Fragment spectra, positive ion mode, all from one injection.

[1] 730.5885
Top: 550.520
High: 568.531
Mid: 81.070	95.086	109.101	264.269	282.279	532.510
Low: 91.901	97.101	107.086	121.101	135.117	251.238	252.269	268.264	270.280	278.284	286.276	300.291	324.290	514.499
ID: Likely formula C41H79NO9 ([M+H]+, ion C41H80NO9+). tR 9.1 min.
Fragment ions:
81.070: C6H9+
95.086: C7H11+
97.101: C7H13+
109.101: C8H13+
135.117: C10H15+
264.269: C18H34N+
268.264: C17H34NO+
270.280: C17H36NO+
282.279: C18H36NO+
324.290: C20H38NO2+
532.510: C35H66NO2+ loss of C6H14O7
550.520: C35H68NO3+ loss of C6H12O6
568.531: C35H70NO4+ loss of C6H10O5

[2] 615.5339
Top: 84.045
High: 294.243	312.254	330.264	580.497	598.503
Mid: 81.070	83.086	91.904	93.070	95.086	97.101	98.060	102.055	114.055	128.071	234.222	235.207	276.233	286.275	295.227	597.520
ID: Precursor loses H2O + NH3 to 580.497. Formula candidates: C35H71N2O6+, score 0.72. The first would be C35H70N2O6 as [M+H]+. Under C35H71N2O6+: main product ions: 598.503 C35H68NO6+, 597.520 C35H69N2O5+, 580.497 C35H66NO5+, 330.264 C18H36NO4+, 312.254 C18H34NO3+, 295.227 C18H31O3+, 294.243 C18H32NO2+, 286.275 C17H36NO2+, 276.233 C18H30NO+, 235.207 C16H27O+, 234.222 C16H28N+, 128.071 C6H10NO2+, 114.055 C5H8NO2+, 102.055 C4H8NO2+, 98.060 C5H8NO+, 97.101 C7H13+, 95.086 C7H11+, 93.070 C7H9+, 84.045 C4H6NO+, 83.086 C6H11+, 81.070 C6H9+. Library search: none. tR 9.1 min.

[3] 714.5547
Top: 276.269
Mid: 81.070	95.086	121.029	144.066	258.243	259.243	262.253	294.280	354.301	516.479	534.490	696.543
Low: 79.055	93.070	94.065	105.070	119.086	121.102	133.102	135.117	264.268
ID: Likely formula C40H75NO9 ([M+H]+, ion C40H76NO9+). Class: Sphingolipids. tR 9.0 min.
Fragment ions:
79.055: C6H7+
81.070: C6H9+
93.070: C7H9+
94.065: C6H8N+
95.086: C7H11+
105.070: C8H9+
119.086: C9H11+
121.029: C7H5O2+
133.102: C10H13+
135.117: C10H15+
144.066: C6H10NO3+
258.243: C15H32NO2+
259.243: C19H31+
262.253: C18H32N+
264.268: C18H34N+
276.269: C19H34N+
294.280: C19H36NO+
354.301: C21H40NO3+
516.479: C34H62NO2+ loss of C6H14O7
534.490: C34H64NO3+ loss of C6H12O6
696.543: C40H74NO8+ loss of H2O

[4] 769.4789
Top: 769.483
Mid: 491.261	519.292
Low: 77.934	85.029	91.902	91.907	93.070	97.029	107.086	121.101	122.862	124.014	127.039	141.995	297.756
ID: Small ions: 127.039 C6H7O3+, 107.086 C8H11+, 97.029 C5H5O2+, 93.070 C7H9+, 85.029 C4H5O2+. No confident formula. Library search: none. tR 9.1 min.

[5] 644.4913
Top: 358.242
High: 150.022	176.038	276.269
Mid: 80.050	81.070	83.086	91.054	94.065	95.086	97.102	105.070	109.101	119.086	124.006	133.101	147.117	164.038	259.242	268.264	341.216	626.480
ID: Ion formula probably C36H70NO6S+. tR 9.2 min.
Possible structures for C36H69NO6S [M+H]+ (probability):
9% CCCCCCCCCCC=CCCC=CC(O)C(CS(=O)(=O)O)NC(=O)C(O)CCCCCCCCCCCCCCC
6% CC(C)CCCCCCCC=CCCC=CC(O)C(CS(=O)(=O)O)NC(=O)CC(O)CCCCCCCCCCCC(C)C (in silico)
85% other
Fragment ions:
80.050: C5H6N+
81.070: C6H9+
83.086: C6H11+
91.054: C7H7+
94.065: C6H8N+
95.086: C7H11+
97.102: C7H13+
105.070: C8H9+
109.101: C8H13+
119.086: C9H11+
124.006: C2H6NO3S+
133.101: C10H13+
147.117: C11H15+
150.022: C4H8NO3S+
164.038: C5H10NO3S+
176.038: C6H10NO3S+
259.242: C19H31+
268.264: C17H34NO+
276.269: C19H34N+
341.216: C19H33O3S+
358.242: C19H36NO3S+
626.480: C36H68NO5S+ loss of H2O

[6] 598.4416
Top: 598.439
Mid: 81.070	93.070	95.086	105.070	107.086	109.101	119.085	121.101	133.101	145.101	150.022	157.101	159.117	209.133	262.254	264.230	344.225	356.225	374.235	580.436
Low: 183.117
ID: Small ions: 159.117 C12H15+, 157.101 C12H13+, 145.101 C11H13+, 133.101 C10H13+, 119.085 C9H11+, 109.101 C8H13+, 107.086 C8H11+, 105.070 C8H9+, 95.086 C7H11+, 93.070 C7H9+, 81.070 C6H9+. No confident formula. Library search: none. tR 9.2 min.

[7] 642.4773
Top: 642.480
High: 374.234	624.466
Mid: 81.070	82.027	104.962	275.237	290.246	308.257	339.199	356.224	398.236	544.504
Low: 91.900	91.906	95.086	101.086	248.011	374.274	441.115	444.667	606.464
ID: Precursor loses H2O to 624.466. Small ions: 95.086 C7H11+, 81.070 C6H9+. No confident formula. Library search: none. tR 9.0 min.

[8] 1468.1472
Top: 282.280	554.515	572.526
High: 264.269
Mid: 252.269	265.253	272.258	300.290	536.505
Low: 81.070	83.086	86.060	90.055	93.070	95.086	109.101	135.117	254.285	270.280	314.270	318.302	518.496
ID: Composition C80H159N2O20+; not identified further. Another ion of the same compound would help confirm this. Much of the strong signal is not assigned to this ion. tR 9.3 min.

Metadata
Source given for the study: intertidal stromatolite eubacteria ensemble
Mass spectrometer: Q Exactive
Preparation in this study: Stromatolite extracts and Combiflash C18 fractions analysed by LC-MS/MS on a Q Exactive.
Setting: intertidal pool
Dataset: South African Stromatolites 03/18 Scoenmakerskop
